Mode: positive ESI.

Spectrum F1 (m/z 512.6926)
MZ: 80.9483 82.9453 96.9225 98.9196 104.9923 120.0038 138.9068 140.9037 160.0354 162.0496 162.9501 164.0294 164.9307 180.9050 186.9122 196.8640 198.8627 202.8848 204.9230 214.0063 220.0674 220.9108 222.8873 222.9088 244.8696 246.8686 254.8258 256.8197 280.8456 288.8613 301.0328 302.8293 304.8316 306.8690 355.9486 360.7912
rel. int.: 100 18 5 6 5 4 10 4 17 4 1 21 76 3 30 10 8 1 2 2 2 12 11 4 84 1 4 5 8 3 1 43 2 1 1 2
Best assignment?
Reads as inorganic or metal-containing ion. Estimated probability 0.80.

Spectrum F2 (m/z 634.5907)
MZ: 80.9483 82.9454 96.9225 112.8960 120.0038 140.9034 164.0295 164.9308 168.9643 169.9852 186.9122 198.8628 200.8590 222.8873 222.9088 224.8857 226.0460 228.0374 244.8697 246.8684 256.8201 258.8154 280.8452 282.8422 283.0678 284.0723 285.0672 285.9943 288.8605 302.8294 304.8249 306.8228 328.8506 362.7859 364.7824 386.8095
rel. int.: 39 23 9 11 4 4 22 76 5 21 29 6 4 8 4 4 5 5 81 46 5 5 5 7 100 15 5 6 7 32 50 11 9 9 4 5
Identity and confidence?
Reads as inorganic or metal-containing ion. Estimated probability 0.80.

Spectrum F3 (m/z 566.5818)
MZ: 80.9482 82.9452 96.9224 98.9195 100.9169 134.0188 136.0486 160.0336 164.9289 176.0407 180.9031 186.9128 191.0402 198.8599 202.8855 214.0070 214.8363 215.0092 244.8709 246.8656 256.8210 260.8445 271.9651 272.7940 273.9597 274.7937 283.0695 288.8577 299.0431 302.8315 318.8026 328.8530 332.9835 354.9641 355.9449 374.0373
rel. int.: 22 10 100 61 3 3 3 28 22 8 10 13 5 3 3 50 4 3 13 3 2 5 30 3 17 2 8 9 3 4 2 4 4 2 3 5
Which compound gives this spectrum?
Reads as inorganic or metal-containing ion. Estimated probability 0.65.

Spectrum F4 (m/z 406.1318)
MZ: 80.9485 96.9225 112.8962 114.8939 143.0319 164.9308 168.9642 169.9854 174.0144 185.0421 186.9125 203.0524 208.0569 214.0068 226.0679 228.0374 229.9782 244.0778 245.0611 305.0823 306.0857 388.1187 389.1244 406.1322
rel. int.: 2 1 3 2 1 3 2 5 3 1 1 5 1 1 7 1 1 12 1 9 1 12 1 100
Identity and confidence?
The ion is C14H25NNaO11+.

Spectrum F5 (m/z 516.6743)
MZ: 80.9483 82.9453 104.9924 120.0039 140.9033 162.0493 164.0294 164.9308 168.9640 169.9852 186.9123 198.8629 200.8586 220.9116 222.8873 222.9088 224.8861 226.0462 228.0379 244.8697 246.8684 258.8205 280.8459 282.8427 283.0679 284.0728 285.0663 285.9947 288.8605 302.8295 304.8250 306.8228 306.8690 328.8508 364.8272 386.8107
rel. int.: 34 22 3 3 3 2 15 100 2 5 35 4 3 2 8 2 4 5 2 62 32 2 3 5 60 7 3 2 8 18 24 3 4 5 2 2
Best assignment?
Reads as inorganic or metal-containing ion. Estimated probability 0.80.

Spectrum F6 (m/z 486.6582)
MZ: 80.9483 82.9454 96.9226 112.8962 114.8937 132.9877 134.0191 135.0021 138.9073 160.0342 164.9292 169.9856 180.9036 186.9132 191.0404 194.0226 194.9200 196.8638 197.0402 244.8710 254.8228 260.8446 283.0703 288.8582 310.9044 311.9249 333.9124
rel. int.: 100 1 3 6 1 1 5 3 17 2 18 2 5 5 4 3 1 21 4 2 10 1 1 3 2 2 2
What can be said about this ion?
Reads as inorganic or metal-containing ion. Estimated probability 0.65.

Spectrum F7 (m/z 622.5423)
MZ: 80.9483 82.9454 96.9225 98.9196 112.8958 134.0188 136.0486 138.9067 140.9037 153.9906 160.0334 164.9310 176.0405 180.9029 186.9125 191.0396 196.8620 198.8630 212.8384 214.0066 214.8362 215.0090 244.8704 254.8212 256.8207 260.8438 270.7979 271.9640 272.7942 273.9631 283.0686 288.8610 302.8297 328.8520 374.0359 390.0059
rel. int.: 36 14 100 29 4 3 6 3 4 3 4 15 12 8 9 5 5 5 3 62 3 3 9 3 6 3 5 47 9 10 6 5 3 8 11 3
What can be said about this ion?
Reads as inorganic or metal-containing ion. Estimated probability 0.65.

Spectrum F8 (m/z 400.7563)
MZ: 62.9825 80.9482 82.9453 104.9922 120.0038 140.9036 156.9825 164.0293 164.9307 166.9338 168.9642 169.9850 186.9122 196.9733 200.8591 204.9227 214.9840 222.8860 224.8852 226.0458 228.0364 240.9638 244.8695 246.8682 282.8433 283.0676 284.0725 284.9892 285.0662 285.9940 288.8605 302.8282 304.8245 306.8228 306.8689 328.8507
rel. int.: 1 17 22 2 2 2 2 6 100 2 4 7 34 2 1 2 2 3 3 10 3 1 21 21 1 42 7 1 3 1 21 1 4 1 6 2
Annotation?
Reads as inorganic or metal-containing ion. Estimated probability 0.80.

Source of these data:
Source given for the study: Rattus norvegicus
Mass spectrometer: Thermo Q Exactive HF-X Orbitrap
Preparation in this study: Cells washed with PBS, quenched in methanol, extracted with methanol:water 4:1 by freeze-thaw, reconstituted in methanol:water 7:3. HSS T3 reversed-phase UPLC, Q Exactive HF-X, positive and negative ESI, full scan m/z 75-1000 with data-dependent MS2.
Run details: method: positive ion mode, reversed phase HSS T3; chromatography: Reversed phase; ACQUITY UPLC HSS T3 (100 x 2.1mm,1.8um); material: Rat H9C2 cell line
Data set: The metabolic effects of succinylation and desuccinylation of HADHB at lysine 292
